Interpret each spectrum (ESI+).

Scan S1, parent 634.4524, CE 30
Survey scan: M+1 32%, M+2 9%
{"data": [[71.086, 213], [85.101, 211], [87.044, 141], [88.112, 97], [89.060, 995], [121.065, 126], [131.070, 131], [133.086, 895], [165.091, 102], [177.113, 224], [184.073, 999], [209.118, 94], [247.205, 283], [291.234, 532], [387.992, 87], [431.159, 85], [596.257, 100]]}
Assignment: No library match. No confident formula. By mass alone: 133.086 C6H13O3+, 131.070 C6H11O3+, 121.065 C8H9O+, 89.060 C4H9O2+, 88.112 C5H14N+, 87.044 C4H7O2+, 85.101 C6H13+, 71.086 C5H11+. Elutes at 150 s.

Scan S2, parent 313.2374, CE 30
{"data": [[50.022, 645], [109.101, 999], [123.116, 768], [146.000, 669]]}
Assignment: Best ion formula, uncertain: C18H33O4+. The spectrum may be mixed. Elutes at 150 s.
Peaks: 109.101 = C8H13+ | 123.116 = C9H15+

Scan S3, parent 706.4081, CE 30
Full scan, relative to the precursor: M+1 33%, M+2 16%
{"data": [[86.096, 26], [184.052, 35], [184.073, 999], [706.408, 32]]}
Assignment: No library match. Candidate ion formulas, none certain: C38H61NO9P+, score 0.38. Elutes at 150 s.

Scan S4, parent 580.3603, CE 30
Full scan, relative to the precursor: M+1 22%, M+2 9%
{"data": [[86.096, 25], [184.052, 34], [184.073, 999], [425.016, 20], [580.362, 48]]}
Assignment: A weak lead: PC 20:1;O, C28H54NO9P, [M+H]+. This scan alone may not settle the call. Elutes at 149 s.
Peaks: 184.073 = C5H15NO4P+ | 580.362 = precursor

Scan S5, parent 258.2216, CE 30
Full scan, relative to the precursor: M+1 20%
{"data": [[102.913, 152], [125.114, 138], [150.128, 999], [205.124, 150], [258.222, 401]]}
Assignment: Best ion formula, uncertain: C18H28N+. Elutes at 150 s.
Peaks: 150.128 = C10H16N+ | 258.222 = precursor

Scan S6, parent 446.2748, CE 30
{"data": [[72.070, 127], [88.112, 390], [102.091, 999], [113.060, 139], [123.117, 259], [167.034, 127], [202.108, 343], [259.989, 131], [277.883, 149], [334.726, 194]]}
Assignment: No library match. No confident formula. By mass alone: 102.091 C5H12NO+, 88.112 C5H14N+. The spectrum may be mixed. Elutes at 150 s.

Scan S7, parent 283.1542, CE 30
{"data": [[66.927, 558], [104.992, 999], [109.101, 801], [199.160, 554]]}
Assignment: Best ion formula, uncertain: C15H23O5+. This scan alone may not settle the call. Much of the strong signal is not assigned to this ion. The spectrum may be mixed. Elutes at 150 s.

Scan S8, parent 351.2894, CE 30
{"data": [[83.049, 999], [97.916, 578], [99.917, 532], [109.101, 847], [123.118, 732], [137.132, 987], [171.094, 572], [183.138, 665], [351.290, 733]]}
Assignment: Ion formula C22H39O3+; adduct and structure open. This scan alone may not settle the call. The spectrum may be mixed. Elutes at 149 s.
Candidates for C22H38O3 [M+H]+, with the chance of each: 13-(3,4-dimethyl-5-propylfuran-2-yl)-tridecanoic acid, CCCc1oc(CCCCCCCCCCCCC(=O)O)c(C)c1C: 0.24 | 3,4-Dimethyl-5-pentyl-2-furanundecanoic acid, CCCCCc1oc(CCCCCCCCCCC(=O)O)c(C)c1C: 0.04 | ethyl 9-(3,4-dimethyl-5-pentylfuran-2-yl)nonanoate, CCCCCc1oc(CCCCCCCCC(=O)OCC)c(C)c1C: 0.03 | ethyl 11-(3,4-dimethyl-5-propylfuran-2-yl)undecanoate, CCCc1oc(CCCCCCCCCCC(=O)OCC)c(C)c1C: 0.03 | something else: 0.66
Peaks: 83.049 = C5H7O+ | 109.101 = C8H13+ | 123.118 = C9H15+ | 137.132 = C10H17+ | 183.138 = C11H19O2+ | 351.290 = precursor

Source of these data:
Sample origin: Caenorhabditis elegans
Mass spectrometer: Thermo Orbitrap ID-X Tribrid
Run details: medium: NGM plates with OP50, 51 mM NaCl; method: positive mode lipidomics, C18; time: day 1 adult; material: whole worms (day 1 adults); genotype: osm-8(dr170) mutant; sample source: C.Elegans tissue
Project: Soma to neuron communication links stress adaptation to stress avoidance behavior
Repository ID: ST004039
